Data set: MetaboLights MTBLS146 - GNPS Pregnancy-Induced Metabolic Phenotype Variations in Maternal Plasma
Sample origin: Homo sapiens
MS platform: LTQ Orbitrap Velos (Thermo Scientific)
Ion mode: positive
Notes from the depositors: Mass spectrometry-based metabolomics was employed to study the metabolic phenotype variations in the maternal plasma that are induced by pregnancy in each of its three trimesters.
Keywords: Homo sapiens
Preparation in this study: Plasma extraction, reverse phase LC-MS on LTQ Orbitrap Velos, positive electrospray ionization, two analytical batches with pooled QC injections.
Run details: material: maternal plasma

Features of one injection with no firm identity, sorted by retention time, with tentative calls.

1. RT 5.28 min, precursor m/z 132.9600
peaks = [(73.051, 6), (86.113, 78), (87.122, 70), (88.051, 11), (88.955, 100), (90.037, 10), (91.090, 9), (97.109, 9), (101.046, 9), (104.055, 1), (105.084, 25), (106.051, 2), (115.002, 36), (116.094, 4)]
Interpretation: Likely inorganic or metal-containing ion. This scan alone may not settle the call. Estimated probability 0.78.

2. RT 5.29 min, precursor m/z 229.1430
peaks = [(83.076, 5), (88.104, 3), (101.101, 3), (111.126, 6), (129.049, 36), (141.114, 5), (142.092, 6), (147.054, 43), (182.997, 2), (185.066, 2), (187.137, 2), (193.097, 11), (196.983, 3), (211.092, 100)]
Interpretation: Composition C12H21O4+; not identified further. This scan alone may not settle the call. Much of the strong signal is not assigned to this ion.

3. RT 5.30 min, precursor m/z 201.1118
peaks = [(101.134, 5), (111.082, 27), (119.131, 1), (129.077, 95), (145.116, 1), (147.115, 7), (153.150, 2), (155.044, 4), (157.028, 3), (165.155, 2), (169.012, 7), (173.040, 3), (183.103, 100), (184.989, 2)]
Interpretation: Ion formula probably C10H17O4+. This scan alone may not settle the call. Estimated probability 0.70.
Assigned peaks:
101.134 C7H17+ loss of C3O4
111.082 C7H11O+ loss of C3H6O3
183.103 C10H15O3+ loss of H2O

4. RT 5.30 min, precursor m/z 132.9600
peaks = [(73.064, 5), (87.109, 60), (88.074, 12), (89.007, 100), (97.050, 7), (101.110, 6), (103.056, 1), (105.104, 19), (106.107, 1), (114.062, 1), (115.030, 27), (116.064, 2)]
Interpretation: Likely inorganic or metal-containing ion. This scan alone may not settle the call. Estimated probability 0.78.

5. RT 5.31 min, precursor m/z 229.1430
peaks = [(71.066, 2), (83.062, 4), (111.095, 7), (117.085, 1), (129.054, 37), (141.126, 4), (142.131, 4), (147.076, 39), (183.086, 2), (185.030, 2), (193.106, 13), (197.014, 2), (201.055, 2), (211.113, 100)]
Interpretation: Ion formula probably C12H21O4+. This scan alone may not settle the call. Much of the strong signal is not assigned to this ion.

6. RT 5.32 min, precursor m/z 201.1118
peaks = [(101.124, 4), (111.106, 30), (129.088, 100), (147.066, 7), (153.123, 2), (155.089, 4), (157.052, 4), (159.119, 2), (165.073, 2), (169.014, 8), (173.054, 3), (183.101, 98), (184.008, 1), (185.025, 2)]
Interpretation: Ion formula probably C10H17O4+. This scan alone may not settle the call. Much of the strong signal is not assigned to this ion.

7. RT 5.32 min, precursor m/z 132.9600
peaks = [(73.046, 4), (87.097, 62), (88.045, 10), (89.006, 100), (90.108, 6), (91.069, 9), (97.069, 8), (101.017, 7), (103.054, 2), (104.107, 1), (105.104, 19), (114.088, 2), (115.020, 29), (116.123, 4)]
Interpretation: Likely inorganic or metal-containing ion. This scan alone may not settle the call. Estimated probability 0.78.

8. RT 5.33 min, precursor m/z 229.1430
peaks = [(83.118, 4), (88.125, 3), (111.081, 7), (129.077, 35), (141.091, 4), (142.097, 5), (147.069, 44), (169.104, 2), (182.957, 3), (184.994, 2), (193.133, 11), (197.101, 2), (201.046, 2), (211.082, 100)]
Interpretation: Composition C12H21O4+; not identified further. This scan alone may not settle the call. Much of the strong signal is not assigned to this ion.

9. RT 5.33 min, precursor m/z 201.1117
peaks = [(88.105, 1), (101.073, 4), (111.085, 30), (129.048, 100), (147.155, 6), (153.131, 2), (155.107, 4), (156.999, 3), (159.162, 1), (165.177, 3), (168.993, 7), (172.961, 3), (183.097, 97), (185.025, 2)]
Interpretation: Ion formula probably C10H17O4+. This scan alone may not settle the call. Much of the strong signal is not assigned to this ion.

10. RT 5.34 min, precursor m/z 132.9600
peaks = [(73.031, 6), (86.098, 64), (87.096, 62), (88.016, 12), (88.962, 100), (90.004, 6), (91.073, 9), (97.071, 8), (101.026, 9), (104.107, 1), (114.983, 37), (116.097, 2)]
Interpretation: Likely inorganic or metal-containing ion. This scan alone may not settle the call. Estimated probability 0.78.

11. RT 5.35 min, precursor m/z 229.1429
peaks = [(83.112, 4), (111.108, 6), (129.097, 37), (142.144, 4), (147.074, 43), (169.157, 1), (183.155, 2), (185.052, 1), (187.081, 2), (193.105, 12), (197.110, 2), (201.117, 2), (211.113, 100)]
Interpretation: Ion formula probably C12H21O4+. This scan alone may not settle the call. Much of the strong signal is not assigned to this ion.

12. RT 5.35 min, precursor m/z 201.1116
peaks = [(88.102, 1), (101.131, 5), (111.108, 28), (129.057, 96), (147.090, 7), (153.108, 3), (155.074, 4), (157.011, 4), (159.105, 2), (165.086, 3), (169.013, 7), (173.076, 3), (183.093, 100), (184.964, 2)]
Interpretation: Ion formula probably C10H17O4+. This scan alone may not settle the call. Much of the strong signal is not assigned to this ion.

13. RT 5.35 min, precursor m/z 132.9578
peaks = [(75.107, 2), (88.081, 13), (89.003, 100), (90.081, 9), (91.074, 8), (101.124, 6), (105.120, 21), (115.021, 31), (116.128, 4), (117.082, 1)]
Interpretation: Likely inorganic or metal-containing ion. This scan alone may not settle the call. Estimated probability 0.67.

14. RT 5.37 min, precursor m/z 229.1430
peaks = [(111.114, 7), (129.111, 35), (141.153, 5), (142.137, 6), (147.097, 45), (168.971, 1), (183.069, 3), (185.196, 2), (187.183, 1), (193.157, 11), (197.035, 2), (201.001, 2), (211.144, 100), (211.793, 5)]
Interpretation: Ion formula probably C12H21O4+. This scan alone may not settle the call. Much of the strong signal is not assigned to this ion.

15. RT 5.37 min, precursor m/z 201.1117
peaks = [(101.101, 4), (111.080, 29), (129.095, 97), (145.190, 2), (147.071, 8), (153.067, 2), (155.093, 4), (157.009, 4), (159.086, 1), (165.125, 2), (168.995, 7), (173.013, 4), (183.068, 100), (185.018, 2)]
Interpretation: Ion formula probably C10H17O4+. This scan alone may not settle the call. Much of the strong signal is not assigned to this ion.
